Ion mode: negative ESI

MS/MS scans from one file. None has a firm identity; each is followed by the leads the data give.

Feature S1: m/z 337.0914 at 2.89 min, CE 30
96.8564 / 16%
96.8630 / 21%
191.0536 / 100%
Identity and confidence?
Tentatively O=C(C=Cc1ccc(O)cc1)OC1CC(O)(C(=O)O)CC(O)C1O or a related isomer (C16H18O8, [M-H]-). Confidence 0.60.
Candidates for C16H18O8 [M-H]-, with the chance of each: O=C(C=Cc1ccc(O)cc1)OC1CC(O)(C(=O)O)CC(O)C1O, p=0.21 | O=C(C=Cc1ccc(O)cc1)OC1(C(=O)O)CC(O)C(O)C(O)C1, p=0.10 | O=C(C=Cc1ccc(O)cc1)OC(=O)C1(O)CC(O)C(O)C(O)C1, p=0.09 | 4-P-Coumaroylquinic acid, O=C(C=Cc1ccc(O)cc1)OC1C(O)CC(O)(C(=O)O)CC1O, p=0.08 | none of these, p=0.52

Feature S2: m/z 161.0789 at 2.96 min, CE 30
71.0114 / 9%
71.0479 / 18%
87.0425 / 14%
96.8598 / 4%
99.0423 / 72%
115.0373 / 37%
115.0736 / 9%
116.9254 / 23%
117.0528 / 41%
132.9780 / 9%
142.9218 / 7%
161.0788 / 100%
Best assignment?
Neutral losses: CH2O2 to 115.0736, C2H6O to 115.0373.

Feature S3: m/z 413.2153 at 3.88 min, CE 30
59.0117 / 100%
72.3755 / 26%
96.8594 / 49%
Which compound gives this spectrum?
Composition C21H33O8-; not identified further. This ion alone may not settle the call. Much of the strong signal is not assigned to this ion.

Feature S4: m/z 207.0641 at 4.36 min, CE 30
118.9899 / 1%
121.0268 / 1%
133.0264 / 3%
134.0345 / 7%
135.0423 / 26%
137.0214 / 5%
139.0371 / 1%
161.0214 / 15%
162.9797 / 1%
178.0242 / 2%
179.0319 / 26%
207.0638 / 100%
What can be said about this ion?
Neutral losses: C2H4 to 179.0319, C2H6O to 161.0214.

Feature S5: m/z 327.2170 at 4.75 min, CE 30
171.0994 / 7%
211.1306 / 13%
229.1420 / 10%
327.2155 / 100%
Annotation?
Peaks explained: 229.1420 C12H21O4-, 211.1306 C12H19O3-. A weak lead: FA 18:2;O3, C18H32O5, [M-H]-. Confidence 0.55.

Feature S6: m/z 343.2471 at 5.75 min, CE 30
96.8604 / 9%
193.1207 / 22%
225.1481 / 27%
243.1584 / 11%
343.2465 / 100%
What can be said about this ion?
Fragment formulas: 243.1584 C13H23O4-, 225.1481 C13H21O3-. Ion C19H35O5-, likely [M-H]- of C19H36O5; structure open. Confidence 0.78.
Candidates for C19H36O5 [M-H]-, with the chance of each: 13-(6-hydroxyhexoxy)-13-oxotridecanoic acid, O=C(O)CCCCCCCCCCCC(=O)OCCCCCCO, p=0.23 | 12,13-dihydroxy-11-methoxy-9-octadecenoic acid, CCCCCC(O)C(O)C(C=CCCCCCCCC(=O)O)OC, p=0.11 | 9,13-dihydroxy-12-methoxyoctadec-10-enoic acid, CCCCCC(O)C(C=CC(O)CCCCCCCC(=O)O)OC, p=0.06 | none of these, p=0.60

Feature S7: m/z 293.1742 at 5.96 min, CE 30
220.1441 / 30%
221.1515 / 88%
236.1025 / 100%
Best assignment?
Ion C17H25O4-, likely [M-H]- of C17H26O4; structure open. Confidence 0.99.
Candidates for C17H26O4 [M-H]-, with the chance of each: CC(C)(C)C1=CC(O)(CCC(=O)O)C=C(C(C)(C)C)C1=O, p=0.37 | CCOC(=O)C1=CC(O)(C(C)(C)C)C(=O)C(C(C)(C)C)=C1, p=0.04 | (3,5-ditert-butyl-4-hydroxyphenyl) 3-hydroxypropanoate, CC(C)(C)c1cc(OC(=O)CCO)cc(C(C)(C)C)c1O, p=0.04 | none of these, p=0.55

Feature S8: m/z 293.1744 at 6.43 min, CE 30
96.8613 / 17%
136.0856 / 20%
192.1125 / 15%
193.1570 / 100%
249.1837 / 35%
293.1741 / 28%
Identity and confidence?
Ion C17H25O4-, likely [M-H]- of C17H26O4; structure open. Confidence 0.81.
